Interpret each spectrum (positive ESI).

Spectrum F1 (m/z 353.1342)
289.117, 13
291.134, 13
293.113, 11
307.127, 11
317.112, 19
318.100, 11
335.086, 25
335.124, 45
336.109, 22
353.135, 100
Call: Best ion formula, uncertain: C16H21N2O7+. Estimated probability 0.75. Elutes at 1.3 min.
Peaks: m/z 289.117 C12H19NO7+•; m/z 291.134 C15H19N2O4+; m/z 335.124 C16H19N2O6+; m/z 336.109 C16H18NO7+; m/z 353.135 precursor

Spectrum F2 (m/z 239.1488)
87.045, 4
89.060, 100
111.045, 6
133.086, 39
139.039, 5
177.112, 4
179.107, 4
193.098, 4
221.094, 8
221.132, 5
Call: [M+H]+ of C10H22O6, probably pentaethylene glycol, OCCOCCOCCOCCOCCO. Likely class: Organooxygen compounds. Estimated probability 0.80. Elutes at 1.4 min.
Chance of each structure for C10H22O6 [M+H]+: pentaethylene glycol, OCCOCCOCCOCCOCCO, p=0.80; none of these, p=0.20
Peaks: m/z 89.060 C4H9O2+ from *CCOCCO; m/z 111.045 C6H7O2+; m/z 133.086 C6H13O3+ from *CCOCCOCCO

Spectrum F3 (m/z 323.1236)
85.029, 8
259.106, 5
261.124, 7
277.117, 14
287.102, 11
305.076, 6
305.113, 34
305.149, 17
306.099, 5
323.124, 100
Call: Composition C15H19N2O6+; not identified further. Elutes at 1.3 min.

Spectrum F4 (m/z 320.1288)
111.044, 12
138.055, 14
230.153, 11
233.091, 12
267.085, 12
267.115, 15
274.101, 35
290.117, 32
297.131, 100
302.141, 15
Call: Fragments with one fitting formula: 138.055 C7H8NO2+, 111.044 C6H7O2+. No formula scored well. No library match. Elutes at 1.4 min.

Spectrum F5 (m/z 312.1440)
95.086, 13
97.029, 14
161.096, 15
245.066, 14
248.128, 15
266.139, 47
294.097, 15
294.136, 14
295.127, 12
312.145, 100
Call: [M+H]+ of C15H21NO6; a weak lead is Domoic acid, CC(=CC=CC(C)C(=O)O)C1CNC(C(=O)O)C1CC(=O)O or something close to it. Estimated probability 0.61. Elutes at 1.4 min.
Chance of each structure for C15H21NO6 [M+H]+: Domoic acid, CC(=CC=CC(C)C(=O)O)C1CNC(C(=O)O)C1CC(=O)O, p=0.36; none of these, p=0.64
Peaks: m/z 95.086 C7H11+; m/z 97.029 C5H5O2+; m/z 161.096 C11H13O+; m/z 248.128 C14H18NO3+; m/z 266.139 C14H20NO4+; m/z 312.145 precursor

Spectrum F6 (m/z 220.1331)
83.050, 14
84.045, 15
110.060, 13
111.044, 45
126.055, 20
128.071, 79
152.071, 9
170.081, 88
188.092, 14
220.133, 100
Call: C13H18NO2+; most likely C13H17NO2 as [M+H]+. No structure assigned. Estimated probability 0.79. Elutes at 1.4 min.
Peaks: m/z 83.050 C5H7O+; m/z 84.045 C4H6NO+; m/z 110.060 C6H8NO+; m/z 111.044 C6H7O2+; m/z 126.055 C6H8NO2+; m/z 128.071 C6H10NO2+; m/z 152.071 C8H10NO2+; m/z 220.133 precursor

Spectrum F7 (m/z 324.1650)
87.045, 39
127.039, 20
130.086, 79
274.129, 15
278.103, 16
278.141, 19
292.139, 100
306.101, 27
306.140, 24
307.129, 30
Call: Best ion formula, uncertain: C13H26NO8+. Estimated probability 0.69. Elutes at 1.4 min.
Peaks: m/z 87.045 C4H7O2+; m/z 127.039 C6H7O3+; m/z 130.086 C6H12NO2+; m/z 274.129 C12H20NO6+

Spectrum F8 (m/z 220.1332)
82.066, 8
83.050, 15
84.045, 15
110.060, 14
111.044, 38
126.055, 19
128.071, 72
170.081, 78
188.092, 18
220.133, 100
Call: C13H18NO2+; most likely C13H17NO2 as [M+H]+. No structure assigned. Estimated probability 0.79. Elutes at 1.3 min.
Peaks: m/z 82.066 C5H8N+; m/z 83.050 C5H7O+; m/z 84.045 C4H6NO+; m/z 110.060 C6H8NO+; m/z 111.044 C6H7O2+; m/z 126.055 C6H8NO2+; m/z 128.071 C6H10NO2+; m/z 220.133 precursor

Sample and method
Source given for the study: environmental samples
Acquired on: Q Exactive
Preparation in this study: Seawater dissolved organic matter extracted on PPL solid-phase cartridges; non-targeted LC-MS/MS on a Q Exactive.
Extract: PPL solid-phase extraction
Setting: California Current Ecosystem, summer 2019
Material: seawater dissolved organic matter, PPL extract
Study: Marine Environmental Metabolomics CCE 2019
